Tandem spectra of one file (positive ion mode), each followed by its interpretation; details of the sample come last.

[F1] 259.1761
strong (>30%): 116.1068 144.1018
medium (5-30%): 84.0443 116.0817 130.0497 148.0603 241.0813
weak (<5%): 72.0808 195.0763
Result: Tentative composition C11H23N4O3+. Confidence 0.51. Observed at 2.0 min.
Peak formulas, by exact mass: 144.1018 = C7H14NO2+ loss of C4H9N3O | 130.0497 = C5H8NO3+ loss of C6H15N3 | 116.1068 = C6H14NO+ loss of C5H9N3O2 | 116.0817 = C4H10N3O+ loss of C7H13NO2 | 84.0443 = C4H6NO+ loss of C7H17N3O2 | 72.0808 = C4H10N+ loss of C7H13N3O3

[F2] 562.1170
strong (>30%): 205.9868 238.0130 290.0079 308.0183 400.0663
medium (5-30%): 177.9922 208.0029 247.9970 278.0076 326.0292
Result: Precursor loses C6H10O5 to 400.0663, C12H20O10 to 238.0130. No formula scored well. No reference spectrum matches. Observed at 2.0 min.

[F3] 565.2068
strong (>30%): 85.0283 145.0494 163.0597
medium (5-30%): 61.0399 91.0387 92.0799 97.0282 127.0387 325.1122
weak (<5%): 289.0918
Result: Low-mass fragments fit 145.0494 C6H9O4+, 127.0387 C6H7O3+, 97.0282 C5H5O2+, 91.0387 C3H7O3+, 85.0283 C4H5O2+. No formula scored well. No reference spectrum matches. Observed at 2.1 min.

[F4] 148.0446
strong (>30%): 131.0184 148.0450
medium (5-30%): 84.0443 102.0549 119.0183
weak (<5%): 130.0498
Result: Tentative composition C5H9ClN3+. What was isolated is the M+2 isotope of that ion. Observed at 2.1 min.

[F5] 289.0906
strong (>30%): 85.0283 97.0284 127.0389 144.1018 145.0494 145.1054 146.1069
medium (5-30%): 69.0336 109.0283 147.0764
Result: Tentative composition C12H17O8+. Confidence 0.72. Observed at 2.1 min.
Peak formulas, by exact mass: 145.0494 = C6H9O4+ loss of C6H8O4 | 127.0389 = C6H7O3+ loss of C6H10O5 | 109.0283 = C6H5O2+ loss of C6H12O6 | 97.0284 = C5H5O2+ loss of C7H12O6 | 85.0283 = C4H5O2+ | 69.0336 = C4H5O+

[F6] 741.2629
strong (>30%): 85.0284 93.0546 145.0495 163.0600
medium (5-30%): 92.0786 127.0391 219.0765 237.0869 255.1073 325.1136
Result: Low-mass fragments fit 163.0600 C6H11O5+, 145.0495 C6H9O4+, 127.0391 C6H7O3+, 93.0546 C3H9O3+, 85.0284 C4H5O2+. Possible markers: 163.0600 (hexose oxonium). Ranked ion formulas (unconfirmed): C40H41N2O12+ (83% of fragment height). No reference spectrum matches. Observed at 2.1 min.

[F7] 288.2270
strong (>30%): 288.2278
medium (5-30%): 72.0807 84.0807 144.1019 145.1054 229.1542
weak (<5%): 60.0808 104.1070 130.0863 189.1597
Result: Precursor loses C3H9N to 229.1542. Low-mass fragments fit 144.1019 C7H14NO2+, 130.0863 C6H12NO2+, 104.1070 C5H14NO+, 84.0807 C5H10N+, 72.0807 C4H10N+, 60.0808 C3H10N+. Possible markers: 104.1070 (choline), 84.0807 (lysine or pipecolate immonium). No formula scored well. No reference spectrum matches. Observed at 2.1 min.

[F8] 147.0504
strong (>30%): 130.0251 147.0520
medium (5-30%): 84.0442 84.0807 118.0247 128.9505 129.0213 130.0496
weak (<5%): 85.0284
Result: Tentative composition C5H9ClN3+. What was isolated is the M+1 isotope of that ion. Observed at 2.1 min.

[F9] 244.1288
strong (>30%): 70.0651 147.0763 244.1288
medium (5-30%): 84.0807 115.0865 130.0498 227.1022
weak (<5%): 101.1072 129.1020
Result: [M+H]+ of C10H17N3O4; probably Pro-Gln, NC(=O)CCC(NC(=O)C1CCCN1)C(=O)O or a near isomer. Class: Carboxylic acids and derivatives. Confidence 0.86. Observed at 2.1 min.
Peak formulas, by exact mass: 244.1288 = C10H18N3O4+ (precursor) | 227.1022 = C10H15N2O4+ loss of NH3 | 147.0763 = C5H11N2O3+ loss of C5H7NO | 130.0498 = C5H8NO3+ loss of C5H10N2O | 115.0865 = C5H11N2O+ loss of C5H7NO3 | 84.0807 = C5H10N+ loss of C5H8N2O4 | 70.0651 = C4H8N+ loss of C6H10N2O4
Possible structures for C10H17N3O4 [M+H]+ (probability): Pro-Gln, NC(=O)CCC(NC(=O)C1CCCN1)C(=O)O: 0.41 | something else: 0.59

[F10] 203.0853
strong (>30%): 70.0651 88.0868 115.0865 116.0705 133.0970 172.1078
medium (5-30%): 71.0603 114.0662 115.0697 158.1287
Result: Low-mass fragments fit 116.0705 C5H10NO2+, 115.0865 C5H11N2O+, 71.0603 C3H7N2+, 70.0651 C4H8N+. Possible markers: 70.0651 (proline immonium). No formula scored well. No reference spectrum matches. Observed at 2.1 min.

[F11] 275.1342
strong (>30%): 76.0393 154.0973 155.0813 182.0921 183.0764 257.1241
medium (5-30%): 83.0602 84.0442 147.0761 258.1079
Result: [M+H]+ of C10H18N4O5; probably Gln-Ala-Gly, CC(NC(=O)C(N)CCC(N)=O)C(=O)NCC(=O)O or a near isomer. Confidence 0.80. Observed at 2.1 min.
Peak formulas, by exact mass: 258.1079 = C10H16N3O5+ loss of NH3 | 257.1241 = C10H17N4O4+ loss of H2O | 183.0764 = C8H11N2O3+ loss of C2H8N2O2 | 182.0921 = C8H12N3O2+ loss of C2H7NO3 | 155.0813 = C7H11N2O2+ loss of C3H8N2O3 | 154.0973 = C7H12N3O+ loss of C3H7NO4 | 147.0761 = C5H11N2O3+ loss of C5H8N2O2 | 84.0442 = C4H6NO+ loss of C6H13N3O4 | 83.0602 = C4H7N2+ loss of C6H12N2O5 | 76.0393 = C2H6NO2+ loss of C8H13N3O3
Possible structures for C10H18N4O5 [M+H]+ (probability): Gln-Ala-Gly, CC(NC(=O)C(N)CCC(N)=O)C(=O)NCC(=O)O: 0.80 | something else: 0.20

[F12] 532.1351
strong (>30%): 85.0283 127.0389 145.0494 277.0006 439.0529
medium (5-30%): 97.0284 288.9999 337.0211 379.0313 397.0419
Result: Low-mass fragments fit 145.0494 C6H9O4+, 127.0389 C6H7O3+, 97.0284 C5H5O2+, 85.0283 C4H5O2+. No formula scored well. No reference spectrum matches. Observed at 2.2 min.

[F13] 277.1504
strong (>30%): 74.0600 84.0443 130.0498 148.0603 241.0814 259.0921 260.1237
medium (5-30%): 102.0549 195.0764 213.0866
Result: Tentative composition C10H21N4O5+. Confidence 0.57. Observed at 2.2 min.
Peak formulas, by exact mass: 260.1237 = C10H18N3O5+ loss of NH3 | 213.0866 = C9H13N2O4+ loss of CH8N2O | 195.0764 = C9H11N2O3+ loss of CH10N2O2 | 148.0603 = C5H10NO4+ loss of C5H11N3O | 130.0498 = C5H8NO3+ loss of C5H13N3O2 | 102.0549 = C4H8NO2+ loss of C6H13N3O3 | 84.0443 = C4H6NO+ loss of C6H15N3O4 | 74.0600 = C3H8NO+

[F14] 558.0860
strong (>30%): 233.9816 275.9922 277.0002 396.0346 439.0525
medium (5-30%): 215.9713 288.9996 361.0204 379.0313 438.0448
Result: Precursor loses C6H10O5 to 396.0346, C12H20O10 to 233.9816. No formula scored well. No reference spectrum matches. Observed at 2.3 min.

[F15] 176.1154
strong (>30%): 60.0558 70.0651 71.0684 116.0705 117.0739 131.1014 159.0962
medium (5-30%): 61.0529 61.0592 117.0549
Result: Low-mass fragments fit 117.0549 C5H9O3+, 116.0705 C5H10NO2+, 70.0651 C4H8N+. Possible markers: 70.0651 (proline immonium). No formula scored well. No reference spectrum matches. Observed at 2.3 min.

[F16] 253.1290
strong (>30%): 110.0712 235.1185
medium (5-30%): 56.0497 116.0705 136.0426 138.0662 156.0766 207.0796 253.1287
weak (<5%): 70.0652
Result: [M+H]+ of C11H16N4O3; a weak lead is Histidylproline, NC(Cc1c[nH]cn1)C(=O)N1CCCC1C(=O)O or something close to it. Class: Carboxylic acids and derivatives. Confidence 0.53. Observed at 2.3 min.
Peak formulas, by exact mass: 253.1287 = C11H17N4O3+ (precursor) | 235.1185 = C11H15N4O2+ loss of H2O | 156.0766 = C6H10N3O2+ loss of C5H7NO | 138.0662 = C6H8N3O+ loss of C5H9NO2 | 116.0705 = C5H10NO2+ loss of C6H7N3O | 110.0712 = C5H8N3+ loss of C6H9NO3 | 56.0497 = C3H6N+ loss of C8H11N3O3
Possible structures for C11H16N4O3 [M+H]+ (probability): Histidylproline, NC(Cc1c[nH]cn1)C(=O)N1CCCC1C(=O)O: 0.53 | Pro-His, O=C(O)C(Cc1cnc[nH]1)NC(=O)C1CCCN1: 0.03 | something else: 0.44

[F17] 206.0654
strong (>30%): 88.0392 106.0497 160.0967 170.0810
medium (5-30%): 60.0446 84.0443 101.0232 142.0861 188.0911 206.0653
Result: Likely O-succinyl-serine, NC(COC(=O)CCC(=O)O)C(=O)O (C7H11NO6, [M+H]+). Confidence 0.71. Observed at 2.3 min.
Peak formulas, by exact mass: 206.0653 = C7H12NO6+ (precursor) | 106.0497 = C3H8NO3+ loss of C4H4O3 | 101.0232 = C4H5O3+ (*C(=O)CCC(=O)O) | 88.0392 = C3H6NO2+ loss of C4H6O4 | 84.0443 = C4H6NO+ loss of C3H6O5 | 60.0446 = C2H6NO+ loss of C5H6O5
Possible structures for C7H11NO6 [M+H]+ (probability): O-succinyl-serine, NC(COC(=O)CCC(=O)O)C(=O)O: 0.71 | something else: 0.29

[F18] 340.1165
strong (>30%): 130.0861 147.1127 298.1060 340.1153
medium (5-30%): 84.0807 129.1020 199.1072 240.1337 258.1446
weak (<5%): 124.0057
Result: Tentative composition C11H22N3O7S+. Confidence 0.61. Observed at 2.3 min.
Peak formulas, by exact mass: 340.1153 = C11H22N3O7S+ (precursor) | 298.1060 = C9H20N3O6S+ loss of C2H2O | 258.1446 = C11H20N3O4+ loss of H2O3S | 240.1337 = C11H18N3O3+ loss of H4O4S | 199.1072 = C9H15N2O3+ loss of C2H7NO4S | 147.1127 = C6H15N2O2+ loss of C5H7NO5S | 130.0861 = C6H12NO2+ | 129.1020 = C6H13N2O+ | 124.0057 = C2H6NO3S+ | 84.0807 = C5H10N+
Possible structures for C11H21N3O7S [M+H]+ (probability): CC(=O)NC(CS(=O)(=O)O)C(=O)NC(CCCCN)C(=O)O (in silico): 0.09 | CC(=O)NC(CS(=O)(=O)O)C(=O)OC(=O)C(N)CCCCN: 0.06 | something else: 0.85

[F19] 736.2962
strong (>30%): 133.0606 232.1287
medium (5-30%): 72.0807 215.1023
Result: Low-mass fragments fit 72.0807 C4H10N+. Ranked ion formulas (unconfirmed): C27H50N3O20+ (100% of fragment height). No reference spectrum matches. Observed at 2.4 min.

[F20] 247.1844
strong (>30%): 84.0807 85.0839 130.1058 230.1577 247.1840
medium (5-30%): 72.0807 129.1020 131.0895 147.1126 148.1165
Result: Tentative composition C11H24N3O3+. What was isolated is the M+1 isotope of that ion. Observed at 2.4 min.

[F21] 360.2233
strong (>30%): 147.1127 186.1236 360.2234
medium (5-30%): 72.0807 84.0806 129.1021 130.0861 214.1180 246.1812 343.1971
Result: [M+H]+ of C15H29N5O5; a weak lead is Asn-Val-Lys, CC(C)C(NC(=O)C(N)CC(N)=O)C(=O)NC(CCCCN)C(=O)O or something close to it. Confidence 0.52. Observed at 2.4 min.
Peak formulas, by exact mass: 360.2234 = C15H30N5O5+ (precursor) | 343.1971 = C15H27N4O5+ loss of NH3 | 246.1812 = C11H24N3O3+ loss of C4H6N2O2 | 214.1180 = C9H16N3O3+ loss of C6H14N2O2 | 186.1236 = C8H16N3O2+ loss of C7H14N2O3 | 147.1127 = C6H15N2O2+ | 130.0861 = C6H12NO2+ | 129.1021 = C6H13N2O+ | 84.0806 = C5H10N+ | 72.0807 = C4H10N+
Possible structures for C15H29N5O5 [M+H]+ (probability): Asn-Val-Lys, CC(C)C(NC(=O)C(N)CC(N)=O)C(=O)NC(CCCCN)C(=O)O: 0.52 | something else: 0.48

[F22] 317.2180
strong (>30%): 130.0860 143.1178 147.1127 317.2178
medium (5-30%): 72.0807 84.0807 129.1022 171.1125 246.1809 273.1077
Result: [M+H]+ of C14H28N4O4; a weak lead is alanylvalyllysine, CC(N)C(=O)NC(C(=O)NC(CCCCN)C(=O)O)C(C)C or something close to it. Confidence 0.50. Observed at 2.4 min.
Peak formulas, by exact mass: 317.2178 = C14H29N4O4+ (precursor) | 246.1809 = C11H24N3O3+ loss of C3H5NO | 171.1125 = C8H15N2O2+ loss of C6H14N2O2 | 147.1127 = C6H15N2O2+ loss of C8H14N2O2 | 143.1178 = C7H15N2O+ loss of C7H14N2O3 | 130.0860 = C6H12NO2+ loss of C8H17N3O2 | 129.1022 = C6H13N2O+ loss of C8H16N2O3 | 84.0807 = C5H10N+ | 72.0807 = C4H10N+
Possible structures for C14H28N4O4 [M+H]+ (probability): alanylvalyllysine, CC(N)C(=O)NC(C(=O)NC(CCCCN)C(=O)O)C(C)C: 0.19 | something else: 0.81

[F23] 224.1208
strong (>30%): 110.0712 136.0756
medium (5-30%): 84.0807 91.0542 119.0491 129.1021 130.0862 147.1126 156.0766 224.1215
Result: Low-mass fragments fit 110.0712 C5H8N3+, 91.0542 C7H7+, 84.0807 C5H10N+. Possible markers: 110.0712 (histidine immonium), 84.0807 (lysine or pipecolate immonium). No formula scored well. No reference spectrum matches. Observed at 2.4 min.

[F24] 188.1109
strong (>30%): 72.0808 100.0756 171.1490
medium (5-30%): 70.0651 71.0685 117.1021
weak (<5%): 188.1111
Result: Low-mass fragments fit 100.0756 C5H10NO+, 72.0808 C4H10N+, 70.0651 C4H8N+. No formula scored well. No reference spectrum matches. Observed at 2.4 min.

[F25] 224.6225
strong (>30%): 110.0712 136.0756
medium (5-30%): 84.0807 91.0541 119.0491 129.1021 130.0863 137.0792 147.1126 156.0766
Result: No formula scored well. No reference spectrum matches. Observed at 2.5 min.

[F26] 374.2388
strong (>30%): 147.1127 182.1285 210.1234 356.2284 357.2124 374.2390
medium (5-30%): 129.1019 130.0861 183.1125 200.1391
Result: [M+H]+ of C16H31N5O5; a weak lead is Gln-Val-Lys, CC(C)C(NC(=O)C(N)CCC(N)=O)C(=O)NC(CCCCN)C(=O)O or something close to it. Confidence 0.54. Observed at 2.5 min.
Peak formulas, by exact mass: 374.2390 = C16H32N5O5+ (precursor) | 357.2124 = C16H29N4O5+ loss of NH3 | 356.2284 = C16H30N5O4+ loss of H2O | 210.1234 = C10H16N3O2+ loss of C6H16N2O3 | 200.1391 = C9H18N3O2+ loss of C7H14N2O3 | 183.1125 = C9H15N2O2+ loss of C7H17N3O3 | 182.1285 = C9H16N3O+ loss of C7H16N2O4 | 147.1127 = C6H15N2O2+ | 130.0861 = C6H12NO2+ | 129.1019 = C6H13N2O+
Possible structures for C16H31N5O5 [M+H]+ (probability): Gln-Val-Lys, CC(C)C(NC(=O)C(N)CCC(N)=O)C(=O)NC(CCCCN)C(=O)O: 0.54 | something else: 0.46

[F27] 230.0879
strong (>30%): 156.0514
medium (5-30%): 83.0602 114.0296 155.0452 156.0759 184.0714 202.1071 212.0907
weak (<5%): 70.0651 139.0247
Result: C7H12N5O4+; most likely C7H11N5O4 as [M+H]+. No structure assigned. Confidence 0.74. Observed at 2.5 min.
Peak formulas, by exact mass: 156.0759 = C6H10N3O2+ loss of CH2N2O2 | 155.0452 = C6H7N2O3+ loss of CH5N3O | 139.0247 = C4H3N4O2+ loss of C3H9NO2 | 114.0296 = C3H4N3O2+ loss of C4H8N2O2 | 83.0602 = C4H7N2+ loss of C3H5N3O4 | 70.0651 = C4H8N+ loss of C3H4N4O4

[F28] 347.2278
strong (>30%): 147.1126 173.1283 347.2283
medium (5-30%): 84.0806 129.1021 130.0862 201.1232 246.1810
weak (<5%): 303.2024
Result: [M+H]+ of C15H30N4O5; a weak lead is isoleucylseryllysine, CCC(C)C(N)C(=O)NC(CO)C(=O)NC(CCCCN)C(=O)O or something close to it. Confidence 0.52. Observed at 2.5 min.
Peak formulas, by exact mass: 347.2283 = C15H31N4O5+ (precursor) | 246.1810 = C11H24N3O3+ loss of C4H7NO2 | 201.1232 = C9H17N2O3+ loss of C6H14N2O2 | 173.1283 = C8H17N2O2+ loss of C7H14N2O3 | 147.1126 = C6H15N2O2+ | 130.0862 = C6H12NO2+ | 129.1021 = C6H13N2O+ | 84.0806 = C5H10N+

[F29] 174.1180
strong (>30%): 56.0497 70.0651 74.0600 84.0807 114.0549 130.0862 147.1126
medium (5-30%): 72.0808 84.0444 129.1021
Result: No formula scored well. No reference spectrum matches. Observed at 2.5 min.

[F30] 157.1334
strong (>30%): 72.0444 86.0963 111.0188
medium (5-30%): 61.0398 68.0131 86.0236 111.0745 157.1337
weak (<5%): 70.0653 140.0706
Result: C8H17N2O+; most likely C8H16N2O as [M+H]+. No structure assigned. Confidence 0.83. Observed at 2.6 min.
Peak formulas, by exact mass: 157.1337 = C8H17N2O+ (precursor) | 86.0963 = C5H12N+ loss of C3H5NO | 72.0444 = C3H6NO+ loss of C5H11N | 70.0653 = C4H8N+ loss of C4H9NO | 68.0131 = C3H2NO+ loss of C5H15N

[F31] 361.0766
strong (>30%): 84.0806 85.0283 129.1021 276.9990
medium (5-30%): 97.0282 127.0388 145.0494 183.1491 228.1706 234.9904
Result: Low-mass fragments fit 145.0494 C6H9O4+, 129.1021 C6H13N2O+, 127.0388 C6H7O3+, 97.0282 C5H5O2+, 85.0283 C4H5O2+, 84.0806 C5H10N+. Possible markers: 84.0806 (lysine or pipecolate immonium). Ranked ion formulas (unconfirmed): C11H19N2NaO8P+ (76% of fragment height). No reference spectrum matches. Observed at 2.6 min.

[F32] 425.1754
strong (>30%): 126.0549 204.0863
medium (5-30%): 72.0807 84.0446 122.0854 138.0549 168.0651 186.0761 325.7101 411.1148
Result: [M+H]+ of C16H28N2O11; a weak lead is NAGOS-2, CC(=O)NC1C(O)OC(CO)C(OC2OC(CO)C(O)C(O)C2NC(C)=O)C1O or something close to it. Confidence 0.52. Observed at 2.6 min.
Peak formulas, by exact mass: 204.0863 = C8H14NO5+ | 186.0761 = C8H12NO4+ | 168.0651 = C8H10NO3+ | 138.0549 = C7H8NO2+ | 126.0549 = C6H8NO2+ | 84.0446 = C4H6NO+ | 72.0807 = C4H10N+
Possible structures for C16H28N2O11 [M+H]+ (probability): NAGOS-2, CC(=O)NC1C(O)OC(CO)C(OC2OC(CO)C(O)C(O)C2NC(C)=O)C1O: 0.35 | GlcpNAc-(1->3)-GalpNAc, CC(=O)NC1C(OC2C(O)C(CO)OC(O)C2NC(C)=O)OC(CO)C(O)C1O: 0.20 | CC(=O)NC1C(O)OC(COC2OC(CO)C(O)C(O)C2NC(C)=O)C(O)C1O: 0.05 | alpha-GalpNAc-(1->3)-GalfNAc, CC(=O)NC1C(OC2C(NC(C)=O)C(O)OC2C(O)CO)OC(CO)C(O)C1O: 0.04 | something else: 0.36

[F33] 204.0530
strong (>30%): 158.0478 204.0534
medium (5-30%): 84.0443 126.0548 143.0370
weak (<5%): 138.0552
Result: Tentative composition C7H11ClN3O2+. Confidence 0.79. Observed at 2.6 min.
Peak formulas, by exact mass: 204.0534 = C7H11ClN3O2+ (precursor) | 158.0478 = C6H9ClN3+ loss of CH2O2 | 143.0370 = C6H8ClN2+ loss of CH3NO2 | 138.0552 = C7H8NO2+ loss of H3ClN2 | 126.0548 = C6H8NO2+ loss of CH3ClN2 | 84.0443 = C4H6NO+ loss of C3H5ClN2O

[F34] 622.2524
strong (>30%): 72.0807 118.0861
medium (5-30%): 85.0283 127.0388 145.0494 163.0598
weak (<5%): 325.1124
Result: Low-mass fragments fit 163.0598 C6H11O5+, 145.0494 C6H9O4+, 127.0388 C6H7O3+, 118.0861 C5H12NO2+, 85.0283 C4H5O2+, 72.0807 C4H10N+. Ranked ion formulas (unconfirmed): C23H44NO18+ (100% of fragment height). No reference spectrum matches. Observed at 2.6 min.

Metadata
Species: Homo sapiens
Method: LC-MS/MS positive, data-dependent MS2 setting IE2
Material: vaginal fluid
Data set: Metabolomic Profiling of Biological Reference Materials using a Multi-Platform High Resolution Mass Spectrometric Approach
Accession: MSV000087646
